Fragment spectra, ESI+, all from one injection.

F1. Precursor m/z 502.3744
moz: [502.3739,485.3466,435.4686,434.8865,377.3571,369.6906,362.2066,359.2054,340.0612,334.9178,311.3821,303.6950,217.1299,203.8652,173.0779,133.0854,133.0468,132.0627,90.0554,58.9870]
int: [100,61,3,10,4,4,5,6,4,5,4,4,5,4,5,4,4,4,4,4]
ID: Ion formula probably C27H52NO7+. A better scan would help confirm this. Collision energy 10.

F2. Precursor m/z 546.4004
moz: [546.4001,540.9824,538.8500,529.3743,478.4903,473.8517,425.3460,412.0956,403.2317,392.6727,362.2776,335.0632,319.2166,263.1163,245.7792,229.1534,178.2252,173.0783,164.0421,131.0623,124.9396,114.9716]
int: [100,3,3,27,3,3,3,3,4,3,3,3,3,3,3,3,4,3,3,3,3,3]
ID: Precursor loses NH3 to 529.3743. Collision energy 10.

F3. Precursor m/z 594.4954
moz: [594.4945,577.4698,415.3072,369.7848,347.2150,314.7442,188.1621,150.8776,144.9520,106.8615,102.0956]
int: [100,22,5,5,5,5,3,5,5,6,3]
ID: Precursor loses NH3 to 577.4698. Ranked ion formulas (unconfirmed): C32H68NO8+ (score 0.22, explains 19%). Collision energy 10.

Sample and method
Study organism: Homo sapiens
Title: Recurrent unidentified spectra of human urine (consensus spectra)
